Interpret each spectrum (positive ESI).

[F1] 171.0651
55.055 = 10% "C4H7+ loss of C4H4O4" / 69.034 = 16% "C4H5O+ loss of C4H6O3" / 72.045 = 8% / 79.054 = 73% "C6H7+ loss of C2H4O4" / 81.034 = 14% "C5H5O+ loss of C3H6O3" /
81.070 = 13% "C6H9+ loss of C2H2O4" / 82.065 = 21% / 83.049 = 28% "C5H7O+ loss of C3H4O3" / 89.071 = 10% / 95.013 = 12% "C5H3O2+ loss of C3H8O2" /
95.049 = 17% "C6H7O+ loss of C2H4O3" / 96.068 = 22% / 97.065 = 18% "C6H9O+ loss of C2H2O3" / 100.076 = 31% / 107.049 = 100% "C7H7O+ loss of CH2O2 + H2O" /
109.076 = 27% / 110.060 = 7% / 111.044 = 33% "C6H7O2+ loss of C2H4O2" / 124.087 = 14% / 125.060 = 35% "C7H9O2+ loss of CH2O2" /
125.071 = 11% / 126.091 = 13% / 126.103 = 12% / 128.071 = 8% / 129.055 = 45% "C6H9O3+ loss of C2H2O" /
135.044 = 94% "C8H7O2+ loss of 2 H2O" / 153.055 = 19% "C8H9O3+ loss of H2O" / 154.086 = 16%
Annotation: [M+H]+ of C8H10O4; best candidate, uncertain: 3,4-dihydroxyphenylglycol, OCC(O)c1ccc(O)c(O)c1. RT 0.9 min.
Chance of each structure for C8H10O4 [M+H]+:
0.60 3,4-dihydroxyphenylglycol, OCC(O)c1ccc(O)c(O)c1
0.08 1,6-Dihydroxy-4-methylcyclohexa-2,4-diene-1-carboxylic acid, CC1=CC(O)C(O)(C(=O)O)C=C1
0.04 1,6-dihydroxy-2-methylcyclohexa-2,4-dienecarboxylic acid, CC1=CC=CC(O)C1(O)C(=O)O
0.28 none of these

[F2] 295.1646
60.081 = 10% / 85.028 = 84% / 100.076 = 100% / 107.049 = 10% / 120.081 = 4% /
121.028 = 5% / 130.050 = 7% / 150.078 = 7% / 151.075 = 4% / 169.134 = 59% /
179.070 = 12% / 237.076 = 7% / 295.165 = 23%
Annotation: Formula candidates: C15H23N2O4+ (84% of fragment height). If right, neutral C15H22N2O4, [M+H]+. Assuming C15H23N2O4+: assigned ions: 179.070 C10H11O3+, 169.134 C9H17N2O+, 130.050 C5H8NO3+, 121.028 C7H5O2+, 107.049 C7H7O+, 100.076 C5H10NO+, 85.028 C4H5O2+, 60.081 C3H10N+. RT 0.8 min.

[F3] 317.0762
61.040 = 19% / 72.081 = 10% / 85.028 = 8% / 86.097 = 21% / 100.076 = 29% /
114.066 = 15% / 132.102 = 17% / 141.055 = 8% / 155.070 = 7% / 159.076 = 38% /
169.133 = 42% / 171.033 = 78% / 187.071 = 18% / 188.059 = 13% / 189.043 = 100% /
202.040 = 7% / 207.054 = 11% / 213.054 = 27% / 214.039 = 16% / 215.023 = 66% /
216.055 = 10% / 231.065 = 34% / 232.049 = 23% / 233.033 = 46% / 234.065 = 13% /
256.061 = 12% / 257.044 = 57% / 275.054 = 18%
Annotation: By mass alone: 159.076 C6H11N2O3+, 155.070 C8H11O3+, 141.055 C7H9O3+, 132.102 C6H14NO2+, 114.066 C4H8N3O+, 100.076 C5H10NO+, 86.097 C5H12N+, 85.028 C4H5O2+, 72.081 C4H10N+. RT 0.8 min.

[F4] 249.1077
61.040 = 99% / 107.049 = 3% / 111.044 = 18% "C6H7O2+ loss of C3H10N2O4" / 118.086 = 3% / 129.055 = 100% "C6H9O3+ loss of C3H8N2O3" /
130.050 = 4% "C5H8NO3+ loss of C4H9NO3" / 135.044 = 9% "C8H7O2+ loss of CH10N2O4" / 153.054 = 5% "C8H9O3+ loss of CH8N2O3" / 171.065 = 25% "C8H11O4+ loss of CH6N2O2" / 189.076 = 19% "C8H13O5+ loss of CH4N2O"
Annotation: C9H17N2O6+; most likely C9H16N2O6 as [M+H]+. No structure assigned. RT 0.9 min.

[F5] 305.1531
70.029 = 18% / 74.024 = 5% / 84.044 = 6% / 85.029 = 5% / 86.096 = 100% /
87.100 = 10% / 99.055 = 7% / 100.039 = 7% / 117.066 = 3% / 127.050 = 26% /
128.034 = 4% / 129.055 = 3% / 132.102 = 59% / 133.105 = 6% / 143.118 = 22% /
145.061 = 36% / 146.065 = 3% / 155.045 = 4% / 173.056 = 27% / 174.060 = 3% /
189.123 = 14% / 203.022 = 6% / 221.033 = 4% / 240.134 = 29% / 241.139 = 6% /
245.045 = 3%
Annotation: By mass alone: 173.056 C6H9N2O4+, 145.061 C5H9N2O3+, 143.118 C7H15N2O+, 132.102 C6H14NO2+, 127.050 C5H7N2O2+, 100.039 C4H6NO2+, 99.055 C4H7N2O+, 86.096 C5H12N+, 84.044 C4H6NO+, 74.024 C2H4NO2+, 70.029 C3H4NO+. Formula candidates: C13H25N2O4S+ (77% of fragment height). RT 0.7 min.

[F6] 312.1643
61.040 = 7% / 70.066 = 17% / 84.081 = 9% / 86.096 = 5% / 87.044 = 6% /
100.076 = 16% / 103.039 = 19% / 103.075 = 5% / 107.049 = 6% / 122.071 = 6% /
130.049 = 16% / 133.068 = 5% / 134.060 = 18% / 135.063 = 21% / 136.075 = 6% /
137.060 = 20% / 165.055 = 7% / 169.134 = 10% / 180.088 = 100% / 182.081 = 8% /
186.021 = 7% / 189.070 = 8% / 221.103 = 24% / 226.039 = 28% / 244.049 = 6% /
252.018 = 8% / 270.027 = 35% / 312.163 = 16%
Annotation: Best ion formula, uncertain: C12H26NO8+. A better scan would help confirm this. RT 0.9 min.

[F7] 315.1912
72.081 = 5% "C4H10N+" / 85.029 = 12% "C4H5O2+" / 137.060 = 4% "C8H9O2+ loss of C7H18N2O3" / 149.060 = 18% "C9H9O2+ loss of C6H18N2O3" / 152.057 = 6% /
154.086 = 100% "C8H12NO2+ loss of C7H15NO3" / 162.112 = 12% "C7H16NO3+ loss of C8H11NO2" / 170.049 = 5% / 172.097 = 28% "C8H14NO3+ loss of C7H13NO2" / 188.060 = 19% /
206.118 = 4% "C12H16NO2+ loss of C3H11NO3" / 214.039 = 19% / 232.049 = 26% / 256.061 = 13% / 256.117 = 10% "C12H18NO5+ loss of C3H9N" /
269.149 = 7% "C13H21N2O4+ loss of C2H6O" / 274.071 = 9% / 315.191 = 60% "precursor"
Annotation: Best ion formula, uncertain: C15H27N2O5+. A better scan would help confirm this. RT 0.8 min.

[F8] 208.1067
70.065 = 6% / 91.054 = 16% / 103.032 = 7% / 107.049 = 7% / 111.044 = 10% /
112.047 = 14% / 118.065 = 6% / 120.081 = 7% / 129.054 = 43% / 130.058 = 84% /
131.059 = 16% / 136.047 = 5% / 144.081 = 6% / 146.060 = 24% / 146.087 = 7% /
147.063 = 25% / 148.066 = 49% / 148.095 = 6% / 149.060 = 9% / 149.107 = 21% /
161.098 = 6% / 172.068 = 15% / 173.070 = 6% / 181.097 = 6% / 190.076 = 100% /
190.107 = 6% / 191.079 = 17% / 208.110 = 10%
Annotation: By mass alone: 149.107 C9H13N2+, 129.054 C6H9O3+, 120.081 C8H10N+, 118.065 C8H8N+, 111.044 C6H7O2+, 107.049 C7H7O+, 91.054 C7H7+, 70.065 C4H8N+. RT 0.9 min.

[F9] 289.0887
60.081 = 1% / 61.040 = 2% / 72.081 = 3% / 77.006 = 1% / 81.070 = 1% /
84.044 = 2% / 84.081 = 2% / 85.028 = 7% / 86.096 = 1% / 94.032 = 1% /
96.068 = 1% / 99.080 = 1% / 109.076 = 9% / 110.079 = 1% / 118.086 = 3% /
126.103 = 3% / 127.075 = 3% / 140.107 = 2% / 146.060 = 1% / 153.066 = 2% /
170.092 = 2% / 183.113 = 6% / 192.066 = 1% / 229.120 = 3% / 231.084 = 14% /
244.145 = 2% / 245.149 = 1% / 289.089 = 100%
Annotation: By mass alone: 170.092 C7H12N3O2+, 153.066 C7H9N2O2+, 127.075 C7H11O2+, 126.103 C6H12N3+, 99.080 C6H11O+, 85.028 C4H5O2+, 84.081 C5H10N+, 84.044 C4H6NO+, 81.070 C6H9+, 72.081 C4H10N+, 60.081 C3H10N+. RT 0.8 min.

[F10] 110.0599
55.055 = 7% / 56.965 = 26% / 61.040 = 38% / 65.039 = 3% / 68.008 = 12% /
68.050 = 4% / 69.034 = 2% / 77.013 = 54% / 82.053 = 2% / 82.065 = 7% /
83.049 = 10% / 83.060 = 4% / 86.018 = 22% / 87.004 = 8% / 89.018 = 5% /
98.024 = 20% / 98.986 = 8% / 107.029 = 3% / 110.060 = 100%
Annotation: Best ion formula, uncertain: C6H8NO+. Much of the strong signal is not assigned to this ion. RT 0.8 min.

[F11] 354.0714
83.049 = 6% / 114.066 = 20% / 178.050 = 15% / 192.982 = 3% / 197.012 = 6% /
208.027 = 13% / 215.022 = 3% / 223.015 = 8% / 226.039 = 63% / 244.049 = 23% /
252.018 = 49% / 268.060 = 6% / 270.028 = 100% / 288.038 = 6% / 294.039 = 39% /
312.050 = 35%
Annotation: By mass alone: 114.066 C4H8N3O+, 83.049 C5H7O+. RT 0.8 min.

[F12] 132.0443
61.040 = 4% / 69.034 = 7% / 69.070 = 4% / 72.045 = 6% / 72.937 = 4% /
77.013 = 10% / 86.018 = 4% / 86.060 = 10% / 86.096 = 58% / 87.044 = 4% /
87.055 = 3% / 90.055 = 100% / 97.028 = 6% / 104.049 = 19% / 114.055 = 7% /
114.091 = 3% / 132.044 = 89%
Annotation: Composition C8H6NO+; not identified further. This ion alone may not settle the call. Much of the strong signal is not assigned to this ion. RT 0.8 min.

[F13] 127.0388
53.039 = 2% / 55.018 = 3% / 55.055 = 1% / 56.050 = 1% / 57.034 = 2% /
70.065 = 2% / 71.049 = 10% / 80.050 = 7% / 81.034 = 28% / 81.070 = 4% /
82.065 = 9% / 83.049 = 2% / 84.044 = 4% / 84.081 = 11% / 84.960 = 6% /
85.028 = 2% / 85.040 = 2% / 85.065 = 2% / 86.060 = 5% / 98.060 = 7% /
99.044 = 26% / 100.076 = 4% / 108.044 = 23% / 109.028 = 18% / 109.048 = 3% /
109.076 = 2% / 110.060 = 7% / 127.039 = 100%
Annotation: Mass differences fit H2O to 109.028, CO to 99.044, CH2O2 to 81.034. By mass alone: 109.028 C6H5O2+, 99.044 C5H7O2+, 85.040 C3H5N2O+, 85.028 C4H5O2+, 83.049 C5H7O+, 81.034 C5H5O+, 71.049 C4H7O+, 57.034 C3H5O+, 55.018 C3H3O+, 53.039 C4H5+. RT 0.8 min.

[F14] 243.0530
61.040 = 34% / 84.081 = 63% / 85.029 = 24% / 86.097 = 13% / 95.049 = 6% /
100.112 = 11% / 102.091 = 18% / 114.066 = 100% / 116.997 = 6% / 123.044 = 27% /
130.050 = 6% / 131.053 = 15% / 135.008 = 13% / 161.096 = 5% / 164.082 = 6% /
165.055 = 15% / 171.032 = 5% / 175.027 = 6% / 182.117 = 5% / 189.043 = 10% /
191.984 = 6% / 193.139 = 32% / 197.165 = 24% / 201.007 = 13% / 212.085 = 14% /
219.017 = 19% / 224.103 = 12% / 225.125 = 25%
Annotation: Composition C11H12KN2O2+; not identified further. This ion alone may not settle the call. RT 0.9 min.

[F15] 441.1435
85.028 = 11% "C4H5O2+" / 92.050 = 10% "C6H6N+" / 93.057 = 5% / 94.065 = 27% "C6H8N+" / 97.029 = 7% "C5H5O2+" /
106.065 = 7% "C7H8N+" / 108.044 = 45% "C6H6NO+" / 118.065 = 8% "C8H8N+" / 122.060 = 6% "C7H8NO+" / 122.071 = 6% "C6H8N3+ (*Nc1nc(C)cc(C)n1)" /
124.039 = 10% "C6H6NO2+" / 124.087 = 50% "C6H10N3+ (*Nc1nc(C)cc(C)n1)" / 132.066 = 5% "C5H10NO3+" / 134.060 = 5% "C8H8NO+" / 145.050 = 5% "C6H9O4+" /
156.011 = 10% "C6H6NO2S+" / 160.076 = 4% "C10H10NO+" / 204.044 = 85% / 220.097 = 4% "C12H14NO3+" / 238.106 = 6% /
254.102 = 11% "C12H16NO5+ (*c1ccc(NC2OC(CO)C(O)C(O)C2O)cc1)" / 264.123 = 5% "C14H18NO4+ loss of C4H7N3O3S" / 279.091 = 11% "C12H15N4O2S+ (*Nc1ccc(S(=O)(=O)Nc2nc(C)cc(C)n2)cc1)" / 318.065 = 7% "C12H16NO7S+ (*S(=O)(=O)c1ccc(NC2OC(CO)C(O)C(O)C2O)cc1)" / 321.101 = 9% /
357.145 = 7% / 405.165 = 8% / 441.144 = 100% "precursor"
Annotation: [M+H]+ of C18H24N4O7S, probably Cc1cc(C)nc(NS(=O)(=O)c2ccc(NC3OC(CO)C(O)C(O)C3O)cc2)n1. Class: Benzene and substituted derivatives. RT 0.8 min.
Chance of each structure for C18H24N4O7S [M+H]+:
0.72 Cc1cc(C)nc(NS(=O)(=O)c2ccc(NC3OC(CO)C(O)C(O)C3O)cc2)n1
0.28 none of these

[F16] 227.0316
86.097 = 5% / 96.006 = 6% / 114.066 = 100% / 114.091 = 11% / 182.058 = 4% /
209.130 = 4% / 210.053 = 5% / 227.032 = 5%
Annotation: Not annotated. RT 0.9 min.

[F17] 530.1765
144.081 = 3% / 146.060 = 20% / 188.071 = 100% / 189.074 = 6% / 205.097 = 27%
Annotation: Formula candidates: C25H28N3O10+ (100% of fragment height). RT 0.8 min.

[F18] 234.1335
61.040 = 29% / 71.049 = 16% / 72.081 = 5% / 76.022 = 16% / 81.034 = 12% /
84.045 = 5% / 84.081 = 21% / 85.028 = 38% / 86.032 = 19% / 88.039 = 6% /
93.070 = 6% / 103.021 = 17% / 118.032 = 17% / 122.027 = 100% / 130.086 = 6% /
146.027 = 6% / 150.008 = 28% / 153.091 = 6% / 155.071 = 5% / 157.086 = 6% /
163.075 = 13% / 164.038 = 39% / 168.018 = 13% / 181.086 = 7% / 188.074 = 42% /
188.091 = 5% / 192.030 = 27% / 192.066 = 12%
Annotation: Composition C10H20NO5+; not identified further. A better scan would help confirm this. Much of the strong signal is not assigned to this ion. RT 0.9 min.

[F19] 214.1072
61.040 = 30% / 70.065 = 46% "C4H8N+ loss of C6H8O4" / 72.081 = 100% "C4H10N+ loss of C6H6O4" / 86.097 = 19% "C5H12N+ loss of C5H4O4" / 88.076 = 22% "C4H10NO+ loss of C6H6O3" /
93.070 = 17% "C7H9+ loss of C3H7NO4" / 95.086 = 10% "C7H11+ loss of C3H5NO4" / 109.065 = 10% "C7H9O+ loss of C3H7NO3" / 125.071 = 10% / 128.071 = 22% "C6H10NO2+ loss of C4H6O2" /
135.092 = 23% / 149.107 = 18% / 150.007 = 23% / 150.090 = 20% / 151.075 = 17% "C9H11O2+ loss of CH5NO2" /
155.070 = 21% "C8H11O3+ loss of C2H5NO" / 155.082 = 19% / 167.118 = 10% / 168.102 = 17% "C9H14NO2+ loss of CH2O2" / 171.033 = 9% /
177.103 = 32% / 180.138 = 15% / 189.044 = 16% / 195.096 = 16% / 195.113 = 32% /
196.097 = 21% "C10H14NO3+ loss of H2O" / 196.133 = 18% / 214.108 = 47% "precursor"
Annotation: C10H16NO4+; most likely C10H15NO4 as [M+H]+. No structure assigned. RT 0.9 min.

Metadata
Source: Homo sapiens
Acquired on: Q Exactive
Preparation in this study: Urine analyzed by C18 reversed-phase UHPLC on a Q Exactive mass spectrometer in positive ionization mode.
Clinical group: type 1 diabetes
Method: C18 RP-UHPLC positive mode, Q Exactive
Material: urine
Dataset: SEED Grants - - Urine
